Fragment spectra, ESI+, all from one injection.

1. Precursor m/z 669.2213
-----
245.117	3184 [C15H17O3+]
246.118	406
324.121	804
331.184	230
342.171	197
346.104	10000
347.046	208
347.106	1826
368.035	201
398.091	693
401.090	237
416.101	965 [C29H15NNaO+]
425.658	319
426.156	312
434.659	1048
435.157	488
435.661	280
547.712	545
548.211	345
624.192	402 [C37H31NNaO7+]
641.159	628
667.240	194
-----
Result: The ion is C38H34N2NaO8+. A better scan would help confirm this. Confidence 0.92. RT = 6.6 min

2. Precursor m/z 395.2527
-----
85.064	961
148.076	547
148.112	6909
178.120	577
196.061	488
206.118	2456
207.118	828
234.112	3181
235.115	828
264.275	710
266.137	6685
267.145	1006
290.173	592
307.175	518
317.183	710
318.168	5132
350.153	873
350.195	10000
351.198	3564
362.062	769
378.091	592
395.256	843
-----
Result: Mass differences fit C2H7N to 350.195. Fragments with one fitting formula: 148.112 C10H14N+. Tentative formulas, best first: C21H35N2O5+ (77% of fragment height). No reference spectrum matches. RT = 6.8 min

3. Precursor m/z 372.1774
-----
96.933	903
134.058	8096
135.062	1000
152.070	1219 [C8H10NO2+]
155.087	1146
161.094	2000 [C11H13O+]
172.079	927
172.996	756
218.116	3000 [C13H16NO2+]
219.070	805
219.127	756
229.080	1122
265.085	903
296.243	781
326.184	756
327.161	781
343.165	732
343.652	1073
354.879	829
370.050	756
370.162	3562
372.178	10000 [C21H26NO5+ (precursor)]
-----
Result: Ion formula probably C21H26NO5+. A better scan would help confirm this. Confidence 0.51. RT = 6.9 min

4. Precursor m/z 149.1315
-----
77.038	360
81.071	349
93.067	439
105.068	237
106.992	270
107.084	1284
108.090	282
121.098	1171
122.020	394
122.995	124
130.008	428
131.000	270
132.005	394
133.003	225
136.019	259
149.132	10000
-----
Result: The ion is C11H17+. A better scan would help confirm this. RT = 7.0 min

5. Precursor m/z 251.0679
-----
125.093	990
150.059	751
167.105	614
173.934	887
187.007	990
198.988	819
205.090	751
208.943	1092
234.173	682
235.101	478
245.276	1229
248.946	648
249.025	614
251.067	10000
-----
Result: The ion is C14H12NaO3+. Another ion of the same compound would help confirm this. RT = 7.1 min

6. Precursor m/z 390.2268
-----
85.093	865
131.050	2135
134.088	757
176.070	3918 [C10H10NO2+]
188.072	784
189.049	1243
191.067	1108
198.094	730
229.074	892
234.971	865
243.101	10000 [C15H15O3+]
244.106	3081
244.134	1351 [C15H18NO2+]
259.119	865
271.032	865
292.126	730
315.923	865
345.171	7002 [C20H25O5+]
346.194	1324
379.091	1324
380.077	973
388.191	1541
-----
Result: Ion formula probably C22H32NO5+. Confidence 0.61. RT = 7.2 min

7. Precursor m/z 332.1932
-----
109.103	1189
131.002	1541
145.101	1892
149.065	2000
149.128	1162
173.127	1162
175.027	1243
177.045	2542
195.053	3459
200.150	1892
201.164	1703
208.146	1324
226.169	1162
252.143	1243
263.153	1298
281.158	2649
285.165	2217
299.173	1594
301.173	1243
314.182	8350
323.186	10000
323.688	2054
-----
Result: Mass differences fit H2O to 314.182, C5H8O4 to 200.150. Fragments with one fitting formula: 145.101 C11H13+. No formula scored well. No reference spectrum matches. RT = 7.4 min

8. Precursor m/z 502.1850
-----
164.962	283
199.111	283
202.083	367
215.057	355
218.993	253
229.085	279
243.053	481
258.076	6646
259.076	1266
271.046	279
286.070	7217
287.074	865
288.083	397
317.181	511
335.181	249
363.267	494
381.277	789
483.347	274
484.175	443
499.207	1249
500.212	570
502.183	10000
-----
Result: Tentative formulas, best first: C24H33NNaO7S+ (78% of fragment height); C21H32N3O9S+ (75% of fragment height); C27H29NNaO7+ (75% of fragment height). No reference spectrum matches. RT = 7.4 min

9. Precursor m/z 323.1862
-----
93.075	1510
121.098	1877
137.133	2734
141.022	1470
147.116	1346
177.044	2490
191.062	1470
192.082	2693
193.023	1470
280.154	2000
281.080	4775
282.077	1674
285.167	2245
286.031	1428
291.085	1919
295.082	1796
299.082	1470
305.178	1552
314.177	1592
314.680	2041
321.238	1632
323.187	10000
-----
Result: Fragments with one fitting formula: 147.116 C11H15+, 137.133 C10H17+. No formula scored well. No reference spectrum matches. RT = 7.4 min

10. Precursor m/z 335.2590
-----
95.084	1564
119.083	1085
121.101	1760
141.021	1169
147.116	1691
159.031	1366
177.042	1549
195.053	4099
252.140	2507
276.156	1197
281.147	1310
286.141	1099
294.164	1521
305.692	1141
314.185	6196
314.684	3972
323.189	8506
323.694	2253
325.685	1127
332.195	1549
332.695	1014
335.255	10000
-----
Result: Fragments with one fitting formula: 147.116 C11H15+, 121.101 C9H13+. No formula scored well. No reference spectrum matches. RT = 7.4 min

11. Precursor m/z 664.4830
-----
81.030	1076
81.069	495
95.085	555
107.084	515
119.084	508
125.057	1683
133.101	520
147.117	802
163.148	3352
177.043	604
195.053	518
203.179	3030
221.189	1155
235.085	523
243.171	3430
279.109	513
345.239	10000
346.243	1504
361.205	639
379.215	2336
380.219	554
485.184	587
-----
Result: Fragments with one fitting formula: 163.148 C12H19+, 147.117 C11H15+, 133.101 C10H13+. No formula scored well. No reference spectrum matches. RT = 8.0 min

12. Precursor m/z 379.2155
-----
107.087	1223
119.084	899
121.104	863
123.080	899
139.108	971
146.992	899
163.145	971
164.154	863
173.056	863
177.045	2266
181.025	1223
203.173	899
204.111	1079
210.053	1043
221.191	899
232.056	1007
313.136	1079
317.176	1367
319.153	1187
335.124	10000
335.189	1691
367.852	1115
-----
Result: Fragments with one fitting formula: 107.087 C8H11+. No formula scored well. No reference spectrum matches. RT = 8.1 min

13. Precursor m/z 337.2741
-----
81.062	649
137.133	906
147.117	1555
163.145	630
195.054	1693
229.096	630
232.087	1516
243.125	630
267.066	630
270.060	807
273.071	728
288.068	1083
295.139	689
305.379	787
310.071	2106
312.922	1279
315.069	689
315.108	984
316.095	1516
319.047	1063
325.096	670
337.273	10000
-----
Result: Ion formula probably C21H37O3+. RT = 8.1 min

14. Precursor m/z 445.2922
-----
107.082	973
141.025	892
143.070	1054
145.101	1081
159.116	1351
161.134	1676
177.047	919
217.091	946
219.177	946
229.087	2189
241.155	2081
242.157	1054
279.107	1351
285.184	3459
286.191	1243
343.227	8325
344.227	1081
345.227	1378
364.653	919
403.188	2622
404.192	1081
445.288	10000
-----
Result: The ion is C25H42NaO5+. A better scan would help confirm this. RT = 8.6 min

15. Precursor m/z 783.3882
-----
133.071	1147
184.069	698
203.106	748 [C13H15O2+]
223.110	798
229.090	1022 [C7H17O8+]
252.178	898
307.079	723
327.152	648
338.103	2145
340.315	773
361.042	723
403.190	10000
404.194	898
423.171	1047
645.636	873
665.660	898
665.804	823
688.254	798
691.941	673
741.951	1047
779.516	648
783.384	673 [C48H56NaO8+ (precursor)]
-----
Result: [2M+Na]+ of C24H28O4; a weak lead is Clausarin, C=CC(C)(C)c1cc2c(O)c3c(c(C(C)(C)C=C)c2oc1=O)OC(C)(C)C=C3 or something close to it. Another ion of the same compound would help confirm this. Confidence 0.57. RT = 8.9 min

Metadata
Source: Citrus sinensis
Instrument: maXis 4G
Preparation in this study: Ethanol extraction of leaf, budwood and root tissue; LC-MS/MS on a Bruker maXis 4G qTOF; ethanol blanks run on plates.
Extract: ethanol
Health: Sick
Material: Roots
Strain: Ruby Red scion
Disease rating: 4
Setting: orchard grove
Genotype: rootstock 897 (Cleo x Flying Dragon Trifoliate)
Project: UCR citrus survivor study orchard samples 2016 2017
